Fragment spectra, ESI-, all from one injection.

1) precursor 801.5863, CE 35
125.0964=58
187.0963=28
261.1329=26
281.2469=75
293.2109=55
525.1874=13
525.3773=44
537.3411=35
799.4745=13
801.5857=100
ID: Best ion formula, uncertain: C48H81O9-. RT 277 s.
Peaks: 801.5857 = C48H81O9- (precursor); 537.3411 = C30H49O8-; 525.3773 = C30H53O7-; 293.2109 = C18H29O3-; 281.2469 = C18H33O2-; 261.1329 = C12H21O6-; 187.0963 = C9H15O4-; 125.0964 = C8H13O-

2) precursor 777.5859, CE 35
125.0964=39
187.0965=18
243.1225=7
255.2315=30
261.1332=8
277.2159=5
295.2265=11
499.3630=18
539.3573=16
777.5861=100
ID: Best ion formula, uncertain: C46H81O9-. RT 278 s.
Peaks: 777.5861 = C46H81O9- (precursor); 539.3573 = C30H51O8-; 295.2265 = C18H31O3-; 277.2159 = C18H29O2-; 261.1332 = C12H21O6-; 255.2315 = C16H31O2-; 243.1225 = C12H19O5-; 187.0965 = C9H15O4-; 125.0964 = C8H13O-

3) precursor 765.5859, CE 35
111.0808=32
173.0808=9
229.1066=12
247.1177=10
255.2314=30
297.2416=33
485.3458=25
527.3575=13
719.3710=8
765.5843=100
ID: Likely formula C45H82O9 ([M-H]-, ion C45H81O9-). RT 278 s.
Peaks: 765.5843 = C45H81O9- (precursor); 527.3575 = C29H51O8-; 485.3458 = C27H49O7-; 297.2416 = C18H33O3-; 255.2314 = C16H31O2-; 247.1177 = C11H19O6-; 229.1066 = C11H17O5-; 173.0808 = C8H13O4-; 111.0808 = C7H11O-

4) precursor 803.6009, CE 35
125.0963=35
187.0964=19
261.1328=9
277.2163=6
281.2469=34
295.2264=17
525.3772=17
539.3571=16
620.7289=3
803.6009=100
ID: Best ion formula, uncertain: C48H83O9-. RT 278 s.
Peaks: 803.6009 = C48H83O9- (precursor); 539.3571 = C30H51O8-; 525.3772 = C30H53O7-; 295.2264 = C18H31O3-; 281.2469 = C18H33O2-; 277.2163 = C18H29O2-; 261.1328 = C12H21O6-; 187.0964 = C9H15O4-; 125.0963 = C8H13O-

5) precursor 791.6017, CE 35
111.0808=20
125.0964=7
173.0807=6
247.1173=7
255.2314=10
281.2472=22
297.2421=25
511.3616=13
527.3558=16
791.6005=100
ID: Best ion formula, uncertain: C47H83O9-. RT 279 s.
Peaks: 791.6005 = C47H83O9- (precursor); 527.3558 = C29H51O8-; 511.3616 = C29H51O7-; 297.2421 = C18H33O3-; 281.2472 = C18H33O2-; 255.2314 = C16H31O2-; 247.1173 = C11H19O6-; 173.0807 = C8H13O4-; 125.0964 = C8H13O-; 111.0808 = C7H11O-

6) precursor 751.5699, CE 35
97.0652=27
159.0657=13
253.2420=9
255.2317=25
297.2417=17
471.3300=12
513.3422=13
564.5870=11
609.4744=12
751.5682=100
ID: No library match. No formula scored well. RT 279 s.

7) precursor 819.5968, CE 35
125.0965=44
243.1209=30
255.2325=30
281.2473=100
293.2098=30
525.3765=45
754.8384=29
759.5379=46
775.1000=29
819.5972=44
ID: Ion formula C48H83O10-; adduct and structure open. A better scan would help confirm this. RT 280 s.

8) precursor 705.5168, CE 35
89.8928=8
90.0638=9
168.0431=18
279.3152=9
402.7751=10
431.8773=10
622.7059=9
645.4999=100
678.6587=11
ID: Best ion formula, uncertain: C37H74N2O8P-. RT 281 s.

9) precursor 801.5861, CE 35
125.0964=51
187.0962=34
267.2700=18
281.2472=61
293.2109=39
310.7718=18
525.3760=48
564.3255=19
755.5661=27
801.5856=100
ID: Best ion formula, uncertain: C48H81O9-. This ion alone may not settle the call. RT 281 s.
Peaks: 801.5856 = C48H81O9- (precursor); 564.3255 = C31H48O9-•; 525.3760 = C30H53O7-; 293.2109 = C18H29O3-; 281.2472 = C18H33O2-; 187.0962 = C9H15O4-; 125.0964 = C8H13O-

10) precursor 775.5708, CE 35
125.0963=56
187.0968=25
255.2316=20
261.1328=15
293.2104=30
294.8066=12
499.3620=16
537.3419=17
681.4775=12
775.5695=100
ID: Likely formula C46H80O9 ([M-H]-, ion C46H79O9-). RT 281 s.
Peaks: 775.5695 = C46H79O9- (precursor); 537.3419 = C30H49O8-; 499.3620 = C28H51O7-; 293.2104 = C18H29O3-; 261.1328 = C12H21O6-; 255.2316 = C16H31O2-; 187.0968 = C9H15O4-; 125.0963 = C8H13O-

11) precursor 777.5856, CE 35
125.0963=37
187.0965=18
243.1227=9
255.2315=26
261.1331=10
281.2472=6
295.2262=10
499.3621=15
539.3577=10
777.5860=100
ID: Best ion formula, uncertain: C46H81O9-. RT 281 s.
Peaks: 777.5860 = C46H81O9- (precursor); 539.3577 = C30H51O8-; 499.3621 = C28H51O7-; 295.2262 = C18H31O3-; 281.2472 = C18H33O2-; 261.1331 = C12H21O6-; 255.2315 = C16H31O2-; 243.1227 = C12H19O5-; 187.0965 = C9H15O4-; 125.0963 = C8H13O-

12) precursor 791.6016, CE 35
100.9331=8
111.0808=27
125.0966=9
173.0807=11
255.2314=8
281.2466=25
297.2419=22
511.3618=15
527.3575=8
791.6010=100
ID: Best ion formula, uncertain: C47H83O9-. A better scan would help confirm this. RT 283 s.
Peaks: 791.6010 = C47H83O9- (precursor); 527.3575 = C29H51O8-; 511.3618 = C29H51O7-; 297.2419 = C18H33O3-; 281.2466 = C18H33O2-; 255.2314 = C16H31O2-; 173.0807 = C8H13O4-; 125.0966 = C8H13O-; 111.0808 = C7H11O-

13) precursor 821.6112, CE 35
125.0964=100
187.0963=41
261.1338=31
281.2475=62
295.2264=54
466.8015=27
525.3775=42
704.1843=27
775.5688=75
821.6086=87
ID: Best ion formula, uncertain: C48H85O10-. A better scan would help confirm this. RT 284 s.
Peaks: 821.6086 = C48H85O10- (precursor); 775.5688 = C46H79O9- loss of C2H6O; 525.3775 = C30H53O7-; 295.2264 = C18H31O3-; 281.2475 = C18H33O2-; 261.1338 = C12H21O6-; 187.0963 = C9H15O4-; 125.0964 = C8H13O-

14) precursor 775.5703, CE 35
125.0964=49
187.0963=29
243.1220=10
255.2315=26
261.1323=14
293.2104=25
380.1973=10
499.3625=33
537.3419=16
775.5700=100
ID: Likely formula C46H80O9 ([M-H]-, ion C46H79O9-). RT 285 s.
Peaks: 775.5700 = C46H79O9- (precursor); 537.3419 = C30H49O8-; 499.3625 = C28H51O7-; 380.1973 = C24H28O4-•; 293.2104 = C18H29O3-; 261.1323 = C12H21O6-; 255.2315 = C16H31O2-; 243.1220 = C12H19O5-; 187.0963 = C9H15O4-; 125.0964 = C8H13O-

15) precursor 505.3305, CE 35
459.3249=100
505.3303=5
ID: Ion formula C33H45O4-; adduct and structure open. A better scan would help confirm this. RT 285 s.
Peaks: 505.3303 = C33H45O4- (precursor); 459.3249 = C32H43O2- loss of CH2O2

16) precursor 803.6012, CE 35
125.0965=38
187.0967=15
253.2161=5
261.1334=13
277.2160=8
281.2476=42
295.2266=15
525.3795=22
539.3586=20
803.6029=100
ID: Best ion formula, uncertain: C48H83O9-. RT 285 s.
Peaks: 803.6029 = C48H83O9- (precursor); 295.2266 = C18H31O3-; 281.2476 = C18H33O2-; 277.2160 = C18H29O2-; 261.1334 = C12H21O6-; 253.2161 = C16H29O2-; 187.0967 = C9H15O4-; 125.0965 = C8H13O-

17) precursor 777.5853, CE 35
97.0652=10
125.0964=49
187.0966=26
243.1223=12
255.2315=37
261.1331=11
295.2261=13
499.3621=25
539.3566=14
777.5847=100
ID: Best ion formula, uncertain: C46H81O9-. RT 286 s.
Peaks: 777.5847 = C46H81O9- (precursor); 539.3566 = C30H51O8-; 499.3621 = C28H51O7-; 295.2261 = C18H31O3-; 261.1331 = C12H21O6-; 255.2315 = C16H31O2-; 243.1223 = C12H19O5-; 187.0966 = C9H15O4-; 125.0964 = C8H13O-; 97.0652 = C6H9O-

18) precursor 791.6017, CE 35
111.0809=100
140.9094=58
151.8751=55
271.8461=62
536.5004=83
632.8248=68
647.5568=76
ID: Best ion formula, uncertain: C47H83O9-. A better scan would help confirm this. RT 287 s.

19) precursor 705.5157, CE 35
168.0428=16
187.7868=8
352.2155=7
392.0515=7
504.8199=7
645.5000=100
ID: Best ion formula, uncertain: C37H74N2O8P-. RT 287 s.

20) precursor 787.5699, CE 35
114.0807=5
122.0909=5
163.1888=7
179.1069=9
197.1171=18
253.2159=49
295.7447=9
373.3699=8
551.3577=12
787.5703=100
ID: Best ion formula, uncertain: C45H80NaO9-. This ion alone may not settle the call. RT 287 s.
Peaks: 787.5703 = C45H80NaO9- (precursor); 253.2159 = C16H29O2-; 197.1171 = C11H17O3-; 179.1069 = C11H15O2-

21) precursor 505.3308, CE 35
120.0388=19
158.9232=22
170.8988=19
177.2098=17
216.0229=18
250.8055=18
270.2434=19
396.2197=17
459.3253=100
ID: Ion formula C33H45O4-; adduct and structure open. A better scan would help confirm this. Some main peaks are unassigned, so the spectrum may be mixed. RT 288 s.

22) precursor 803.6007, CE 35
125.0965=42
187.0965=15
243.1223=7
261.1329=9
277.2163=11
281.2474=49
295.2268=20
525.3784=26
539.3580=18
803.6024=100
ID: Best ion formula, uncertain: C48H83O9-. RT 288 s.
Peaks: 803.6024 = C48H83O9- (precursor); 525.3784 = C30H53O7-; 295.2268 = C18H31O3-; 281.2474 = C18H33O2-; 277.2163 = C18H29O2-; 261.1329 = C12H21O6-; 243.1223 = C12H19O5-; 187.0965 = C9H15O4-; 125.0965 = C8H13O-

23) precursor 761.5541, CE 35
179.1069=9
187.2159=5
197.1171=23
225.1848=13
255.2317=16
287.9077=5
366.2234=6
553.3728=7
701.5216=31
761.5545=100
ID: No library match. No formula scored well. RT 288 s.

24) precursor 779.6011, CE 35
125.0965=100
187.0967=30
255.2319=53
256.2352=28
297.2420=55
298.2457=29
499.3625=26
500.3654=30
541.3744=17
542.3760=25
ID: Likely formula C46H84O9 ([M-H]-, ion C46H83O9-). RT 289 s.
Peaks: 499.3625 = C28H51O7-; 297.2420 = C18H33O3-; 255.2319 = C16H31O2-; 187.0967 = C9H15O4-; 125.0965 = C8H13O-

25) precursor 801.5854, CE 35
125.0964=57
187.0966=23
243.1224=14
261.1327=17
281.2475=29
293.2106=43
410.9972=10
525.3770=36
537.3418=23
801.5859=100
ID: Best ion formula, uncertain: C48H81O9-. RT 289 s.
Peaks: 801.5859 = C48H81O9- (precursor); 537.3418 = C30H49O8-; 525.3770 = C30H53O7-; 293.2106 = C18H29O3-; 281.2475 = C18H33O2-; 261.1327 = C12H21O6-; 243.1224 = C12H19O5-; 187.0966 = C9H15O4-; 125.0964 = C8H13O-

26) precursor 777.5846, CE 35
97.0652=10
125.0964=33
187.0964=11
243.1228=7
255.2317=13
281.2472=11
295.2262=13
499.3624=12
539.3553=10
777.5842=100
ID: Best ion formula, uncertain: C46H81O9-. RT 289 s.
Peaks: 777.5842 = C46H81O9- (precursor); 539.3553 = C30H51O8-; 499.3624 = C28H51O7-; 295.2262 = C18H31O3-; 281.2472 = C18H33O2-; 255.2317 = C16H31O2-; 243.1228 = C12H19O5-; 187.0964 = C9H15O4-; 125.0964 = C8H13O-; 97.0652 = C6H9O-

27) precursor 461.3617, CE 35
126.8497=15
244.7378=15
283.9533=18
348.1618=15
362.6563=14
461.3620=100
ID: Best ion formula, uncertain: C29H49O4-. A better scan would help confirm this. RT 290 s.

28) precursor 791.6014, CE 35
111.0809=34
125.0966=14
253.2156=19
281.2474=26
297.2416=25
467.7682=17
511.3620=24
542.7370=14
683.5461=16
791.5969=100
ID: Best ion formula, uncertain: C47H83O9-. A better scan would help confirm this. RT 290 s.
Peaks: 791.5969 = C47H83O9- (precursor); 511.3620 = C29H51O7-; 297.2416 = C18H33O3-; 281.2474 = C18H33O2-; 253.2156 = C16H29O2-; 125.0966 = C8H13O-; 111.0809 = C7H11O-

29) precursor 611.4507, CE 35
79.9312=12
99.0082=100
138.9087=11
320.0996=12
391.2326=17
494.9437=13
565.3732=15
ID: Best ion formula, uncertain: C35H63O8-. RT 291 s.
Peaks: 391.2326 = C19H35O8-; 99.0082 = C4H3O3-

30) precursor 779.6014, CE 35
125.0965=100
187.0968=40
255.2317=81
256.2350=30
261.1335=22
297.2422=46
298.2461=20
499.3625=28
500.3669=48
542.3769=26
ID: Likely formula C46H84O9 ([M-H]-, ion C46H83O9-). RT 291 s.
Peaks: 499.3625 = C28H51O7-; 297.2422 = C18H33O3-; 261.1335 = C12H21O6-; 255.2317 = C16H31O2-; 187.0968 = C9H15O4-; 125.0965 = C8H13O-

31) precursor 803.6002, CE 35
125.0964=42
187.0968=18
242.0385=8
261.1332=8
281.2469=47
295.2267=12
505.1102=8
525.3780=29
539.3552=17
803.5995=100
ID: Best ion formula, uncertain: C48H83O9-. RT 291 s.
Peaks: 803.5995 = C48H83O9- (precursor); 539.3552 = C30H51O8-; 525.3780 = C30H53O7-; 295.2267 = C18H31O3-; 281.2469 = C18H33O2-; 261.1332 = C12H21O6-; 187.0968 = C9H15O4-; 125.0964 = C8H13O-

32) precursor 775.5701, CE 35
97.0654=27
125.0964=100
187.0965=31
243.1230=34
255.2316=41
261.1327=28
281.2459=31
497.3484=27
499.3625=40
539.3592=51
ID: Likely formula C46H80O9 ([M-H]-, ion C46H79O9-). A better scan would help confirm this. RT 292 s.
Peaks: 499.3625 = C28H51O7-; 261.1327 = C12H21O6-; 255.2316 = C16H31O2-; 243.1230 = C12H19O5-; 187.0965 = C9H15O4-; 125.0964 = C8H13O-; 97.0654 = C6H9O-

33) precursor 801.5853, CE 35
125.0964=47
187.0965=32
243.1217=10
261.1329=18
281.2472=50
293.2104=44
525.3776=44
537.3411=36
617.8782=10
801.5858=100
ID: Best ion formula, uncertain: C48H81O9-. RT 292 s.
Peaks: 801.5858 = C48H81O9- (precursor); 537.3411 = C30H49O8-; 525.3776 = C30H53O7-; 293.2104 = C18H29O3-; 281.2472 = C18H33O2-; 261.1329 = C12H21O6-; 243.1217 = C12H19O5-; 187.0965 = C9H15O4-; 125.0964 = C8H13O-

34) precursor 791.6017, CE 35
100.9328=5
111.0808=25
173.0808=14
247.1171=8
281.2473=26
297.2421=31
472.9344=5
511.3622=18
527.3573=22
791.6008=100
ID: Best ion formula, uncertain: C47H83O9-. RT 293 s.
Peaks: 791.6008 = C47H83O9- (precursor); 527.3573 = C29H51O8-; 511.3622 = C29H51O7-; 297.2421 = C18H33O3-; 281.2473 = C18H33O2-; 247.1171 = C11H19O6-; 173.0808 = C8H13O4-; 111.0808 = C7H11O-

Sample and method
Source: Homo sapiens
Acquired on: Obitrap ID-X Tribrid
Run details: method: HILIC, negative ESI, metabolomics; clinical group: deceased body donor; material: tibial bone; decomposition stage: Fresh; time: 2-10 days (fresh, pre-placement)
Title: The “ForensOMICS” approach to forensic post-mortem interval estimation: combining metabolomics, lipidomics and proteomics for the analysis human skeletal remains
